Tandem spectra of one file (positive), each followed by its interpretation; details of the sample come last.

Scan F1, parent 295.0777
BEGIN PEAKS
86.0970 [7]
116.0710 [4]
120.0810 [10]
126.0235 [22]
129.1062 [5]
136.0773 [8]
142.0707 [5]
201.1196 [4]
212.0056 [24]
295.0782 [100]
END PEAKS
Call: Ion formula probably C10H19N2O4S2+. This spectrum alone may not be enough to confirm it. Retention 141 s.

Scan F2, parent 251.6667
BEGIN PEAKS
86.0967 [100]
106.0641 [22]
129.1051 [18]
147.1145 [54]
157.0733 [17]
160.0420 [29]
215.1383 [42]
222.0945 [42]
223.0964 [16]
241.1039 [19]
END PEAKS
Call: No confident match or formula. Retention 144 s.

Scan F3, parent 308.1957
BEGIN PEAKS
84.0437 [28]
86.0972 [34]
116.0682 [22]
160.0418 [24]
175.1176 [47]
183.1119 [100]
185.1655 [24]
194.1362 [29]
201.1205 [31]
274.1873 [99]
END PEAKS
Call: Ion formula probably C16H26N3O3+. This scan alone may not settle the call. Retention 147 s.

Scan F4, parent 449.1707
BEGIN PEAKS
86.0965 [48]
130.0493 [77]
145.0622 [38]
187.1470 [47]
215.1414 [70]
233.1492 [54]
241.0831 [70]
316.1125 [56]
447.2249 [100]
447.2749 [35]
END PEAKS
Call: Small ions: 86.0965 C5H12N+. Retention 147 s.

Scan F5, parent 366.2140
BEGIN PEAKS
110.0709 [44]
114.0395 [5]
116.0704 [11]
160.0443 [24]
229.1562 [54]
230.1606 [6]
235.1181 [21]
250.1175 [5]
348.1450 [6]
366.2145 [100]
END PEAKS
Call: Ion formula probably C17H28N5O4+. Retention 149 s.

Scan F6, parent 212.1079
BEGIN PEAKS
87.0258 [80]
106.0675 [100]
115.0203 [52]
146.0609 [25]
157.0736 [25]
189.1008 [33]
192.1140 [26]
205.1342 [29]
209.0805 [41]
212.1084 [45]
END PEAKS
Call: Unknown. Retention 176 s.

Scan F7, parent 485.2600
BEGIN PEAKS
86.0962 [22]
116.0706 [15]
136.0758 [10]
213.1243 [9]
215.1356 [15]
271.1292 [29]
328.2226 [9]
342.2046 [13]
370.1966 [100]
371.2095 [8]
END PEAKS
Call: Ion formula probably C22H37N4O8+. Retention 176 s.
Peaks: m/z 86.0962 C5H12N+; m/z 116.0706 C5H10NO2+; m/z 136.0758 C8H10NO+; m/z 213.1243 C10H17N2O3+; m/z 271.1292 C12H19N2O5+; m/z 328.2226 C16H30N3O4+ (C6H7NO4 lost); m/z 370.1966 C17H28N3O6+ (C5H9NO2 lost)
Candidates for C22H36N4O8 [M+H]+, with the chance of each: Cyclo-(L-Ile-Glu-Ile-Glu), CCC(C)C1NC(=O)C(CCC(=O)O)NC(=O)C(C(C)CC)NC(=O)C(CCC(=O)O)NC1=O: 4%; CC(=O)NC(CCCCNC(=O)CCC(=O)O)C(=O)NC(C(=O)N1CCCC1C(=O)O)C(C)C (in silico): 4%; CC(=O)NC(CC(C)C)C(=O)NC(CC(=O)O)C(=O)NC(C(=O)N1CCCC1C(=O)O)C(C)C: 3%; something else: 89%

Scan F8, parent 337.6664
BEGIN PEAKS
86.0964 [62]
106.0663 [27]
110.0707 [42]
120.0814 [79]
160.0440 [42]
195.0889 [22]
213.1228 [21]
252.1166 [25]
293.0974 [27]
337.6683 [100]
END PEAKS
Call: Small ions: 120.0814 C8H10N+, 86.0964 C5H12N+. Retention 180 s.

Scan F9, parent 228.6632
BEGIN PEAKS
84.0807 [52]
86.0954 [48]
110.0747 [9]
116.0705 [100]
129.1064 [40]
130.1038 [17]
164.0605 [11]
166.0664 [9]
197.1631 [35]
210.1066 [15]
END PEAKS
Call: Unassigned. Retention 182 s.

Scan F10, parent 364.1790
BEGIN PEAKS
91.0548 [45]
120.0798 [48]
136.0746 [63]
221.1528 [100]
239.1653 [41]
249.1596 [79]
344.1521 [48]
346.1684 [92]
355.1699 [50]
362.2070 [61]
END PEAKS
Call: Precursor loses H2O to 346.1684. Small ions: 91.0548 C7H7+. Retention 183 s.

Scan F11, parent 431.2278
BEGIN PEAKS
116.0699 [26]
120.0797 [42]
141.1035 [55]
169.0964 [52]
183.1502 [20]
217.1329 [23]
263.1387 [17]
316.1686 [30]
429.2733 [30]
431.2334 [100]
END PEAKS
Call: Not annotated. Retention 184 s.

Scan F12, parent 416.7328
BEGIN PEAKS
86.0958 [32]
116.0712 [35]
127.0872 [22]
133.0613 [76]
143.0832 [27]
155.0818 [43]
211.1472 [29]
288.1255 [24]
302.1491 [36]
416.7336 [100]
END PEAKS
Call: Small ions: 155.0818 C7H11N2O2+, 127.0872 C6H11N2O+, 116.0712 C5H10NO2+. Retention 184 s.

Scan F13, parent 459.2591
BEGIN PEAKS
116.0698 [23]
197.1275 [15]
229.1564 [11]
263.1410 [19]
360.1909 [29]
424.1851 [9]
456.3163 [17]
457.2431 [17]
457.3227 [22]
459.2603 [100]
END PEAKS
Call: Unknown. Retention 184 s.

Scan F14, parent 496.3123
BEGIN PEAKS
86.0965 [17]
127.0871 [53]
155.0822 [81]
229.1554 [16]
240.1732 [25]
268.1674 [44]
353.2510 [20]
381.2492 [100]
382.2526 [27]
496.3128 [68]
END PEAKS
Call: Ion formula probably C24H42N5O6+. Retention 186 s.
Peaks: m/z 86.0965 C5H12N+; m/z 127.0871 C6H11N2O+; m/z 155.0822 C7H11N2O2+; m/z 229.1554 C11H21N2O3+; m/z 381.2492 C19H33N4O4+ (C5H9NO2 lost); m/z 496.3128 C24H42N5O6+ precursor

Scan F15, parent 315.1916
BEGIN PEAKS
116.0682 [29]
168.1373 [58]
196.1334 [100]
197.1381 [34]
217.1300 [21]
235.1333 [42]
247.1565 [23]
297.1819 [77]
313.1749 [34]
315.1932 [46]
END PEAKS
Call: Ion formula probably C15H27N2O5+. Retention 188 s.

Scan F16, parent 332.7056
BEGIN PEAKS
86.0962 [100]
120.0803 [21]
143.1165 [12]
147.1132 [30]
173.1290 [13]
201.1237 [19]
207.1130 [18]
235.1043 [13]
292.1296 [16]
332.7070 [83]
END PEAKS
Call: Small ions: 120.0803 C8H10N+, 86.0962 C5H12N+. Retention 191 s.

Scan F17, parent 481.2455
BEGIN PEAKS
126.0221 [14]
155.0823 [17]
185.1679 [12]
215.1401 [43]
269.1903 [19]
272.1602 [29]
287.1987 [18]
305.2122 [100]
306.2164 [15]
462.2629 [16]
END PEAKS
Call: Not annotated. Retention 198 s.

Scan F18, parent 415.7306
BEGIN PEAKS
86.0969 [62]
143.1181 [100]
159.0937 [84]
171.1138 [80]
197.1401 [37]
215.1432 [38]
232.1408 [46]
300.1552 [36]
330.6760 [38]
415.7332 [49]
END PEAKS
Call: Small ions: 143.1181 C7H15N2O+, 86.0969 C5H12N+. Retention 200 s.

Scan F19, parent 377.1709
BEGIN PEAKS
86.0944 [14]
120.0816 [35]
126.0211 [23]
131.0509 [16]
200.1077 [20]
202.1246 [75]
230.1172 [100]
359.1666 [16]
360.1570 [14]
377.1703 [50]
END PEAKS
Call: Ion formula probably C19H25N2O6+. Retention 201 s.

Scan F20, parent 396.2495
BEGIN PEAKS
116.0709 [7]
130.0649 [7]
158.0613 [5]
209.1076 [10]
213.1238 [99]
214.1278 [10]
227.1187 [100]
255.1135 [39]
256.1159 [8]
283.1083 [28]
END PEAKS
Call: Ion C20H34N3O5+, likely [M+H]+ of C20H33N3O5; structure open. Much of the strong signal is not assigned to this ion. Retention 205 s.

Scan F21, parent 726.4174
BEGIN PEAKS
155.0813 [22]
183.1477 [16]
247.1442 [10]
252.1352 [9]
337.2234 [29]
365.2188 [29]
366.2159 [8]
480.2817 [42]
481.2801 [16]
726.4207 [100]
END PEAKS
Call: Small ions: 155.0813 C7H11N2O2+. Retention 216 s.

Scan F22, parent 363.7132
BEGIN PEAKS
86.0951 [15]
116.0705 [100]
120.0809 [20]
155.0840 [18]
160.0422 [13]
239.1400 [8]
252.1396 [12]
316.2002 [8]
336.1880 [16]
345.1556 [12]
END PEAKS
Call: Small ions: 120.0809 C8H10N+, 116.0705 C5H10NO2+. Retention 217 s.

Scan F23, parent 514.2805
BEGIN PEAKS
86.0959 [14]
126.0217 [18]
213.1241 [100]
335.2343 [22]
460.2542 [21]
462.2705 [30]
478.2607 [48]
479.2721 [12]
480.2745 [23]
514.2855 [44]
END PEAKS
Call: Ion formula probably C29H40NO7+. Retention 221 s.

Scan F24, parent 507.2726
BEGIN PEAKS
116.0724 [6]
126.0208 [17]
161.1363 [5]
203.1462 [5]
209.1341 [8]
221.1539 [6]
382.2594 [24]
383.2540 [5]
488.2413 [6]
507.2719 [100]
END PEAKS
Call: Unassigned. Retention 231 s.

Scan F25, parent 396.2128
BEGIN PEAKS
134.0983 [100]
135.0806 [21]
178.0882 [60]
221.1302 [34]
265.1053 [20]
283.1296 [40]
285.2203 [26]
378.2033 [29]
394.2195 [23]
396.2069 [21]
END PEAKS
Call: Precursor loses H2O to 378.2033. Small ions: 135.0806 C9H11O+. Retention 244 s.

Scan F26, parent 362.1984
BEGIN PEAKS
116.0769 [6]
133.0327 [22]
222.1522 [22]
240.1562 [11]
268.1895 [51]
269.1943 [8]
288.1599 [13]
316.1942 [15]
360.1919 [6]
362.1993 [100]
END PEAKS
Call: Precursor loses CH2O2 to 316.1942. Retention 245 s.

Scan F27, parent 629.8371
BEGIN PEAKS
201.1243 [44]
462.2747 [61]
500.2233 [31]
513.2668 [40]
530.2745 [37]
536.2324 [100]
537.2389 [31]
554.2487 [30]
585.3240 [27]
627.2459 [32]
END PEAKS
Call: No confident match or formula. Retention 247 s.

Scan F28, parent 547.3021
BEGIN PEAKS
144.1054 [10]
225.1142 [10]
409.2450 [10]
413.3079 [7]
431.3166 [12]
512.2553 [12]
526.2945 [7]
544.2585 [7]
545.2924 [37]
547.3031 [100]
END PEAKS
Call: No annotation. Retention 249 s.

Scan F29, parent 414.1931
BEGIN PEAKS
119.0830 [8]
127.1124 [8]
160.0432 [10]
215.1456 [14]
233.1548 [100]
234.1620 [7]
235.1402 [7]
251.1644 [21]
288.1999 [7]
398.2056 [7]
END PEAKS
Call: Ion formula probably C20H32NO6S+. This scan alone may not settle the call. Retention 250 s.

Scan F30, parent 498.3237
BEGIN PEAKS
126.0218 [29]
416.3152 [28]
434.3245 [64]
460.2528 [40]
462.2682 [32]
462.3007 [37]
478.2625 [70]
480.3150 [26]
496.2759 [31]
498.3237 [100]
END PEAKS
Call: Ion formula probably C27H48NO5S+. This spectrum alone may not be enough to confirm it. Retention 259 s.

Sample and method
Species: Mus musculus
Acquired on: maXis
Health: NASH, obesity, ABX
Antibiotics: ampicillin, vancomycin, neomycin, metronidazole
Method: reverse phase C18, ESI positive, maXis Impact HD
Extract: ethanol-water (9:1)
Material: feces
Time: 6 months
Treatment: high-fat diet
Strain: C57Bl/6
Project: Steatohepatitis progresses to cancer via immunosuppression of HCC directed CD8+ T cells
